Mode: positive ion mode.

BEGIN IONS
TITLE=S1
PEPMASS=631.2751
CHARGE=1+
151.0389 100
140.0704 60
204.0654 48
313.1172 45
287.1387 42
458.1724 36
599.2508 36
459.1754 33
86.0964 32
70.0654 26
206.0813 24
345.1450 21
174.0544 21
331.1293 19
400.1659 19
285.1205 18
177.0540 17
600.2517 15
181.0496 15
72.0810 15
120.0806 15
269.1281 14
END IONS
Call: [M+H]+ of C34H38N4O8; a weak lead is C=CC1=C(C)C(=Cc2[nH]c(C3c4[nH]c(CC5NC(=O)C(C)=C5CCO)c(C)c4C(=O)C3C(=O)OC)c(CCC(=O)O)c2C)NC1=O or something close to it. Likely class: Tetrapyrroles and derivatives. (p = 0.52). Retention 203 s.
Chance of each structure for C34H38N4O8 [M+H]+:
  0.38 C=CC1=C(C)C(=Cc2[nH]c(C3c4[nH]c(CC5NC(=O)C(C)=C5CCO)c(C)c4C(=O)C3C(=O)OC)c(CCC(=O)O)c2C)NC1=O
  0.03 C=CC1=C(C)C(c2[nH]c(C3c4[nH]c(Cc5[nH]c(C=O)c(C)c5CCO)c(C)c4C(=O)C3C(=O)OC)c(CCC(=O)O)c2C)NC1=O
  0.59 not listed
Assigned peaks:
  m/z 70.0654 C4H8N+
  m/z 72.0810 C4H10N+
  m/z 86.0964 C5H12N+
  m/z 120.0806 C8H10N+
  m/z 140.0704 C7H10NO2+
  m/z 151.0389 C8H7O3+
  m/z 174.0544 C10H8NO2+
  m/z 177.0540 C10H9O3+
  m/z 204.0654 C11H10NO3+
  m/z 206.0813 C11H12NO3+
  m/z 269.1281 C16H17N2O2+
  m/z 287.1387 C16H19N2O3+
  m/z 313.1172 C17H17N2O4+
  m/z 331.1293 C17H19N2O5+
  m/z 345.1450 C18H21N2O5+
  m/z 400.1659 C24H22N3O3+
  m/z 459.1754 C23H27N2O8+
  m/z 599.2508 C33H35N4O7+

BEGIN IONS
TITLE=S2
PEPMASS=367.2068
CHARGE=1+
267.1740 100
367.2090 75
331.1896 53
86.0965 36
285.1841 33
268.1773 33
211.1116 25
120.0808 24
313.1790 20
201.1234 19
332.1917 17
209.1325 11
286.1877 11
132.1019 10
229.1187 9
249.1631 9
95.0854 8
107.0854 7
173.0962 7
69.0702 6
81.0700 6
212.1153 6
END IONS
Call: Small ions: 120.0808 C8H10N+, 107.0854 C8H11+, 95.0854 C7H11+, 86.0965 C5H12N+, 81.0700 C6H9+, 69.0702 C5H9+. Commonly read as 120.0808 (phenylalanine immonium), 86.0965 (leucine or isoleucine immonium), though other structures fit. Retention 203 s.

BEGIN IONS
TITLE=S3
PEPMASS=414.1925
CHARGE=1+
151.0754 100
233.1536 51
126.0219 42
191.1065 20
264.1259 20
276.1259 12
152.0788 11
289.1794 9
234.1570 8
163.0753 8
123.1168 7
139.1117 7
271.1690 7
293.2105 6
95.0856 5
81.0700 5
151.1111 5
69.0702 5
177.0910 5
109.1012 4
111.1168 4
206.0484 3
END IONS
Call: Likely formula C20H31NO6S ([M+H]+, ion C20H32NO6S+). This scan alone may not settle the call. (p = 0.82). Retention 204 s.
Chance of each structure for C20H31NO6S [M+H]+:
  0.15 Cc1c(O)cc2c(c1C)OC(C)(CCCC(C)C(=O)NCCS(=O)(=O)O)CC2 (in silico)
  0.85 not listed
Assigned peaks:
  m/z 69.0702 C5H9+
  m/z 81.0700 C6H9+
  m/z 95.0856 C7H11+
  m/z 123.1168 C9H15+
  m/z 126.0219 C2H8NO3S+
  m/z 139.1117 C9H15O+
  m/z 151.0754 C9H11O2+
  m/z 151.1111 C10H15O+
  m/z 163.0753 C10H11O2+
  m/z 177.0910 C11H13O2+
  m/z 191.1065 C12H15O2+
  m/z 233.1536 C15H21O2+
  m/z 264.1259 C11H22NO4S+
  m/z 271.1690 C18H23O2+
  m/z 276.1259 C12H22NO4S+
  m/z 289.1794 C18H25O3+
  m/z 293.2105 C18H29O3+

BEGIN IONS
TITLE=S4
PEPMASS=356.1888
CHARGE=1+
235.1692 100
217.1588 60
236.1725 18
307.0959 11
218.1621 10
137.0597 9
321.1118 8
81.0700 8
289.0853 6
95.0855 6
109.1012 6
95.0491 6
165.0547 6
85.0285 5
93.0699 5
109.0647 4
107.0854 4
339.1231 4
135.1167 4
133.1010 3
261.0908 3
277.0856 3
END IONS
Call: Tentative composition C18H30NO4S+. (p = 0.82). Retention 204 s.
Assigned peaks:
  m/z 81.0700 C6H9+
  m/z 85.0285 C4H5O2+
  m/z 93.0699 C7H9+
  m/z 95.0491 C6H7O+
  m/z 95.0855 C7H11+
  m/z 107.0854 C8H11+
  m/z 109.0647 C7H9O+
  m/z 109.1012 C8H13+
  m/z 137.0597 C8H9O2+
  m/z 165.0547 C9H9O3+
  m/z 217.1588 C15H21O+
  m/z 235.1692 C15H23O2+

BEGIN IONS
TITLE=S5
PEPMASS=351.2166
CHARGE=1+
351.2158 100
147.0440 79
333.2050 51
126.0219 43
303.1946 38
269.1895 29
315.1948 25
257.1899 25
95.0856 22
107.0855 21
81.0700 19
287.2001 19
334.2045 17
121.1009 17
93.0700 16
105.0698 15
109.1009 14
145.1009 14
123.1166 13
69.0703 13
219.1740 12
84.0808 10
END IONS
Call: Mass differences fit H2O to 333.2050, 2 H2O to 315.1948, CH2O2 + H2O to 287.2001, C5H8O4 to 219.1740. Small ions: 145.1009 C11H13+, 123.1166 C9H15+, 121.1009 C9H13+, 109.1009 C8H13+, 107.0855 C8H11+, 105.0698 C8H9+, 95.0856 C7H11+, 93.0700 C7H9+, 84.0808 C5H10N+, 81.0700 C6H9+, 69.0703 C5H9+. Retention 205 s.

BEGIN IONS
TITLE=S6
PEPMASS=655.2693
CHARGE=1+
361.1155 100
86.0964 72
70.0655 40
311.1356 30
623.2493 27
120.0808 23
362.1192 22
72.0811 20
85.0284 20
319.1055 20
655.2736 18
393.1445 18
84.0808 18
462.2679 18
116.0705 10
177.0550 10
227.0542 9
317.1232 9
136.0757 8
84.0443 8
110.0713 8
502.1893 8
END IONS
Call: Tentative composition C34H40N4NaO8+. (p = 0.57). Retention 205 s.
Chance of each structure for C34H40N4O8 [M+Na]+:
  0.44 C=CC1=C(C)C(Cc2[nH]c(C3c4[nH]c(CC5NC(=O)C(C)=C5CCO)c(C)c4C(=O)C3C(=O)OC)c(CCC(=O)O)c2C)NC1=O
  0.56 not listed
Assigned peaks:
  m/z 70.0655 C4H8N+
  m/z 72.0811 C4H10N+
  m/z 84.0443 C4H6NO+
  m/z 84.0808 C5H10N+
  m/z 85.0284 C4H5O2+
  m/z 86.0964 C5H12N+
  m/z 110.0713 C5H8N3+
  m/z 116.0705 C5H10NO2+
  m/z 120.0808 C8H10N+
  m/z 136.0757 C8H10NO+
  m/z 177.0550 C10H9O3+
  m/z 462.2679 C32H34N2O+•
  m/z 623.2493 C33H36N4NaO7+
  m/z 655.2736 C34H40N4NaO8+ (precursor)

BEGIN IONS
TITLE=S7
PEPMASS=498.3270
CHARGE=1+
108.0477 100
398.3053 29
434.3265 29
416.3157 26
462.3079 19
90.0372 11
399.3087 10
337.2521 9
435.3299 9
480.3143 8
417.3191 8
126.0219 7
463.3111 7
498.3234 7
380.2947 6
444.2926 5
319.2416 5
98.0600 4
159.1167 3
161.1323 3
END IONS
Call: Likely formula C27H47NO5S ([M+H]+, ion C27H48NO5S+). This scan alone may not settle the call. (p = 0.77). Retention 205 s.
Chance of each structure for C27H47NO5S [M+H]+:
  0.14 CC(CCC(=O)NCCS(C)=O)C1CCC2C3C(O)CC4CC(O)CCC4(C)C3CC(O)C12C
  0.08 CC(CCC(=O)NCCS(C)=O)C1CCC2C3C(O)C(O)C4CC(O)CCC4(C)C3CCC12C (in silico)
  0.78 not listed
Assigned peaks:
  m/z 90.0372 C3H8NS+
  m/z 98.0600 C5H8NO+
  m/z 108.0477 C3H10NOS+
  m/z 126.0219 C2H8NO3S+
  m/z 319.2416 C24H31+
  m/z 337.2521 C24H33O+
  m/z 380.2947 C26H38NO+
  m/z 398.3053 C26H40NO2+
  m/z 416.3157 C26H42NO3+
  m/z 434.3265 C26H44NO4+
  m/z 444.2926 C27H42NO2S+
  m/z 480.3143 C27H46NO4S+
  m/z 498.3234 C27H48NO5S+ (precursor)

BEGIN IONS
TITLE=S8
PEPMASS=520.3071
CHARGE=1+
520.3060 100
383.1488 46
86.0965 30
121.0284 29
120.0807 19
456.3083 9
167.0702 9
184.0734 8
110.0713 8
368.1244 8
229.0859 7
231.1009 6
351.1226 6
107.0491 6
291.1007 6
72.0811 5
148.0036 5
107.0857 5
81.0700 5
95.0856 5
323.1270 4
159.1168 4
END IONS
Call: Likely formula C27H47NO5S ([M+Na]+, ion C27H47NNaO5S+). Likely class: Steroids and steroid derivatives. Another ion of the same compound would help confirm this. (p = 0.79). Retention 206 s.
Assigned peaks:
  m/z 72.0811 C4H10N+
  m/z 81.0700 C6H9+
  m/z 86.0965 C5H12N+
  m/z 95.0856 C7H11+
  m/z 107.0491 C7H7O+
  m/z 107.0857 C8H11+
  m/z 120.0807 C8H10N+
  m/z 121.0284 C7H5O2+
  m/z 159.1168 C12H15+
  m/z 167.0702 C9H11O3+
  m/z 184.0734 C10H11NNaO+
  m/z 291.1007 C14H20NaO3S+
  m/z 323.1270 C15H24NaO4S+
  m/z 351.1226 C16H24NaO5S+
  m/z 456.3083 C26H43NNaO4+
  m/z 520.3060 C27H47NNaO5S+ (precursor)

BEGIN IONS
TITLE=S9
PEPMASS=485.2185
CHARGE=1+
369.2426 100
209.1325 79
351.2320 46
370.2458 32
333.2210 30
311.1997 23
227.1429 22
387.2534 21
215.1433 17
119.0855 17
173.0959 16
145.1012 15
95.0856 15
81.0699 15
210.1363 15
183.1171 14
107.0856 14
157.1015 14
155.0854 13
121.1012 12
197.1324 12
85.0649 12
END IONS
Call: Likely formula C24H36O8S ([M+H]+, ion C24H37O8S+). Likely class: Steroids and steroid derivatives. (p = 0.86). Retention 206 s.
Assigned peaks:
  m/z 81.0699 C6H9+
  m/z 85.0649 C5H9O+
  m/z 95.0856 C7H11+
  m/z 107.0856 C8H11+
  m/z 119.0855 C9H11+
  m/z 121.1012 C9H13+
  m/z 145.1012 C11H13+
  m/z 155.0854 C12H11+
  m/z 157.1015 C12H13+
  m/z 173.0959 C12H13O+
  m/z 183.1171 C14H15+
  m/z 197.1324 C15H17+
  m/z 209.1325 C16H17+
  m/z 215.1433 C15H19O+
  m/z 227.1429 C16H19O+
  m/z 311.1997 C21H27O2+
  m/z 387.2534 C24H35O4+

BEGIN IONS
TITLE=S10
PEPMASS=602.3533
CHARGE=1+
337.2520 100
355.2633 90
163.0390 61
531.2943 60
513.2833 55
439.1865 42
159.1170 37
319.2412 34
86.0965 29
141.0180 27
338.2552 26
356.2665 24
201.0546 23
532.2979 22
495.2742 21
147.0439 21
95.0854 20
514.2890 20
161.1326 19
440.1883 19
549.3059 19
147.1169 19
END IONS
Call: The ion is C30H52NO11+. Likely class: Steroids and steroid derivatives. (p = 1.00). Retention 207 s.
Assigned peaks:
  m/z 95.0854 C7H11+
  m/z 141.0180 C6H5O4+
  m/z 147.0439 C9H7O2+
  m/z 147.1169 C11H15+
  m/z 159.1170 C12H15+
  m/z 161.1326 C12H17+
  m/z 163.0390 C9H7O3+
  m/z 201.0546 C12H9O3+
  m/z 319.2412 C24H31+
  m/z 513.2833 C30H41O7+
  m/z 531.2943 C30H43O8+
  m/z 549.3059 C30H45O9+

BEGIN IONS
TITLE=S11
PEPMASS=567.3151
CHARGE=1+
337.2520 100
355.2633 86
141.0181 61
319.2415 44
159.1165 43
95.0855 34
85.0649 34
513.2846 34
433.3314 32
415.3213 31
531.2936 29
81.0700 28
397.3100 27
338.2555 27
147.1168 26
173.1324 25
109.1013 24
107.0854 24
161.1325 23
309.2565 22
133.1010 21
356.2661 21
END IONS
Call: Mass differences fit 2 H2O to 531.2936, 3 H2O to 513.2846. Small ions: 173.1324 C13H17+, 161.1325 C12H17+, 159.1165 C12H15+, 147.1168 C11H15+, 133.1010 C10H13+, 109.1013 C8H13+, 107.0854 C8H11+, 95.0855 C7H11+, 81.0700 C6H9+. Retention 207 s.

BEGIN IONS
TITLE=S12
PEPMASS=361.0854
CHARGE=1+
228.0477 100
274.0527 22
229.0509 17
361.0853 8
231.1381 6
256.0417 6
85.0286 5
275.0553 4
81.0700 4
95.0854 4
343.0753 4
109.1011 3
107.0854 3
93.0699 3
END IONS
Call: Candidate ion formulas, none certain: C17H17N2O5S+ 0.54. Top candidate: [M+H]+ of C17H16N2O5S. Under C17H17N2O5S+: fragments: 274.0527 C14H12NO3S+, 256.0417 C14H10NO2S+, 228.0477 C13H10NOS+, 85.0286 C4H5O2+. Retention 207 s.

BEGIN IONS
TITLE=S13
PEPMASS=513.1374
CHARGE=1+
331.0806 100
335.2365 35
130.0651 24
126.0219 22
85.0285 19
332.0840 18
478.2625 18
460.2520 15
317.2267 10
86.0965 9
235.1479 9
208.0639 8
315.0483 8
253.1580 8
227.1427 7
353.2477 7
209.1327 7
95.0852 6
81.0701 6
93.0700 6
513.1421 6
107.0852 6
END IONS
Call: Small ions: 130.0651 C9H8N+, 107.0852 C8H11+, 95.0852 C7H11+, 93.0700 C7H9+, 86.0965 C5H12N+, 85.0285 C4H5O2+, 81.0701 C6H9+. Commonly read as 130.0651 (indole methylene), though other structures fit. Retention 208 s.

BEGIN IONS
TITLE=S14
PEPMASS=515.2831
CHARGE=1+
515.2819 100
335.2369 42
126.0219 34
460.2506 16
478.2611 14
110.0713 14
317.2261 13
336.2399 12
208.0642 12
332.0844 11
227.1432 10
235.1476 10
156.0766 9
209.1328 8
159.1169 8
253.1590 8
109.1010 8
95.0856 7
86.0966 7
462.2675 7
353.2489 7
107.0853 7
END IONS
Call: Tentative composition C26H44NO7S+. What was isolated is the M+1 isotope of that ion. (p = 0.64). Retention 208 s.

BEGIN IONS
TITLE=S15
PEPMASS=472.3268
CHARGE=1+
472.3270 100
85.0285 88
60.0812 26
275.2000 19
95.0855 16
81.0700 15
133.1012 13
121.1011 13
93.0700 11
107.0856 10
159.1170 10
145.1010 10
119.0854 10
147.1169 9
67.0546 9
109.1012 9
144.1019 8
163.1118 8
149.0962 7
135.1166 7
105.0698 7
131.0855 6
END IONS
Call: Likely formula C25H45NO7 ([M+H]+, ion C25H46NO7+). Likely class: Fatty Acyls. (p = 0.98). Retention 209 s.
Assigned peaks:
  m/z 60.0812 C3H10N+
  m/z 67.0546 C5H7+
  m/z 81.0700 C6H9+
  m/z 85.0285 C4H5O2+
  m/z 93.0700 C7H9+
  m/z 95.0855 C7H11+
  m/z 105.0698 C8H9+
  m/z 107.0856 C8H11+
  m/z 109.1012 C8H13+
  m/z 119.0854 C9H11+
  m/z 121.1011 C9H13+
  m/z 131.0855 C10H11+
  m/z 133.1012 C10H13+
  m/z 135.1166 C10H15+
  m/z 144.1019 C7H14NO2+
  m/z 145.1010 C11H13+
  m/z 147.1169 C11H15+
  m/z 149.0962 C10H13O+
  m/z 159.1170 C12H15+
  m/z 163.1118 C11H15O+
  m/z 472.3270 C25H46NO7+ (precursor)

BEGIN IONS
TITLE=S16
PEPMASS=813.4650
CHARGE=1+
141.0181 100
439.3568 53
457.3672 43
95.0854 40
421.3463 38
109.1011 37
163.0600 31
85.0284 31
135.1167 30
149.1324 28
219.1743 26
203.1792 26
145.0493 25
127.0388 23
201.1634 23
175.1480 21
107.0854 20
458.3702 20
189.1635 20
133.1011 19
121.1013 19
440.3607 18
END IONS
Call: Small ions: 149.1324 C11H17+, 135.1167 C10H15+, 133.1011 C10H13+, 121.1013 C9H13+, 109.1011 C8H13+, 107.0854 C8H11+, 95.0854 C7H11+, 85.0284 C4H5O2+. Retention 209 s.

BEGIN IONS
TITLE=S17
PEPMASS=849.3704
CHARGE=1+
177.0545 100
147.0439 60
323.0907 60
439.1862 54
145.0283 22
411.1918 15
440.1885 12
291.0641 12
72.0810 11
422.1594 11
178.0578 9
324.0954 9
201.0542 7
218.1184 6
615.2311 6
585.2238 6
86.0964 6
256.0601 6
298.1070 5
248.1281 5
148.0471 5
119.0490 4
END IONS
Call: Small ions: 86.0964 C5H12N+, 72.0810 C4H10N+. Retention 209 s.

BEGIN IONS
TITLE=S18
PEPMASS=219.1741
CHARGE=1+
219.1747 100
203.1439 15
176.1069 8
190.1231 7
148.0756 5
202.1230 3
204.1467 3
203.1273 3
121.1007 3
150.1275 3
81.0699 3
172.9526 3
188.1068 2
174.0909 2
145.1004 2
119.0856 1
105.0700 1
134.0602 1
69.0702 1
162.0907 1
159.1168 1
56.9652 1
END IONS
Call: The ion is C15H23O+. Retention 210 s.

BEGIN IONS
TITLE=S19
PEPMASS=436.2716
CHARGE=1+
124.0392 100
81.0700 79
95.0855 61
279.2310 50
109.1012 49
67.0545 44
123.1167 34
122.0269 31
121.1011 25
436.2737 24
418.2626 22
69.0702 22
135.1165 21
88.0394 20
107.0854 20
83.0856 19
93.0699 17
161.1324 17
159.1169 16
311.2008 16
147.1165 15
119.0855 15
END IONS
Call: Mass differences fit H2O to 418.2626. Candidate ion formulas, none certain: C23H39N3O3P+ 0.59; C21H42NO6S+ 0.23. Top candidate: [M+H]+ of C23H38N3O3P. Under C23H39N3O3P+: fragments: 161.1324 C12H17+, 159.1169 C12H15+, 147.1165 C11H15+, 135.1165 C10H15+, 123.1167 C9H15+, 121.1011 C9H13+, 119.0855 C9H11+, 109.1012 C8H13+, 107.0854 C8H11+, 95.0855 C7H11+, 93.0699 C7H9+, 83.0856 C6H11+, 81.0700 C6H9+, 69.0702 C5H9+, 67.0545 C5H7+. Retention 210 s.

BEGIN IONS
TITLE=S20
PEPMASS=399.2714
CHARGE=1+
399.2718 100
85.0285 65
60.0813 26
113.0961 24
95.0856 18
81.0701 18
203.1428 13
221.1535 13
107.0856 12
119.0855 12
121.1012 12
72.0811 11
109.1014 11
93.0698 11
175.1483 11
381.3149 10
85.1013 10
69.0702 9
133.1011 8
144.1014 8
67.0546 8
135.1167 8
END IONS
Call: Tentative composition C22H39O6+. Another ion of the same compound would help confirm this. (p = 0.65). Retention 211 s.
Assigned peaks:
  m/z 67.0546 C5H7+
  m/z 69.0702 C5H9+
  m/z 81.0701 C6H9+
  m/z 85.0285 C4H5O2+
  m/z 85.1013 C6H13+
  m/z 93.0698 C7H9+
  m/z 95.0856 C7H11+
  m/z 107.0856 C8H11+
  m/z 109.1014 C8H13+
  m/z 113.0961 C7H13O+
  m/z 119.0855 C9H11+
  m/z 121.1012 C9H13+
  m/z 133.1011 C10H13+
  m/z 135.1167 C10H15+
  m/z 175.1483 C13H19+
  m/z 203.1428 C14H19O+
  m/z 221.1535 C14H21O2+
  m/z 399.2718 C22H39O6+ (precursor)

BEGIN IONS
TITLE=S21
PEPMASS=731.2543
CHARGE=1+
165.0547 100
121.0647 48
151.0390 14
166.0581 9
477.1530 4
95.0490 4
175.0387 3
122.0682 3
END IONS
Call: Tentative composition C36H43O16+. (p = 0.69). Retention 212 s.
Assigned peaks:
  m/z 121.0647 C8H9O+
  m/z 151.0390 C8H7O3+
  m/z 165.0547 C9H9O3+

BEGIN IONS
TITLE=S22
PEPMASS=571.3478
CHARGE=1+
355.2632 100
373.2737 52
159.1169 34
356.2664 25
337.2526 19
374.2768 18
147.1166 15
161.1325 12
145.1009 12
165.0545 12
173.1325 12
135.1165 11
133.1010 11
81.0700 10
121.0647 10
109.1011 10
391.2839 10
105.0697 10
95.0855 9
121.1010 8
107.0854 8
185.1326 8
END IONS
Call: Likely formula C30H50O10 ([M+H]+, ion C30H51O10+). Likely class: Steroids and steroid derivatives. (p = 0.97). Retention 212 s.
Chance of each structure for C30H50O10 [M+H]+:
  0.10 CC(CCC(=O)O)C1CCC2C3C(O)C(O)C4CC(OC5OC(CO)C(O)C(O)C5O)CCC4(C)C3CCC12C
  0.06 CC(CCC(=O)O)C1CCC2C3C(O)C(OC4OC(CO)C(O)C(O)C4O)C4CC(O)CCC4(C)C3CCC12C (in silico)
  0.84 not listed
Assigned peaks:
  m/z 81.0700 C6H9+
  m/z 95.0855 C7H11+
  m/z 105.0697 C8H9+
  m/z 107.0854 C8H11+
  m/z 109.1011 C8H13+
  m/z 121.0647 C8H9O+
  m/z 121.1010 C9H13+
  m/z 133.1010 C10H13+
  m/z 135.1165 C10H15+
  m/z 145.1009 C11H13+
  m/z 147.1166 C11H15+
  m/z 159.1169 C12H15+
  m/z 161.1325 C12H17+
  m/z 165.0545 C9H9O3+
  m/z 173.1325 C13H17+
  m/z 185.1326 C14H17+
  m/z 373.2737 C24H37O3+
  m/z 391.2839 C24H39O4+

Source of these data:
Organism: Mus musculus
Instrument: Q Exactive
Preparation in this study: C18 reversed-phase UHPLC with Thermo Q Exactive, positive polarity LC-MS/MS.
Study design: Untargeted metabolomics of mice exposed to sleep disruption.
Sample metadata: method: C18 reversed-phase UHPLC, positive mode, Q Exactive; treatment: sleep disruption (group not specified); strain: C57BL/6N
Project: ONR MouseStudy
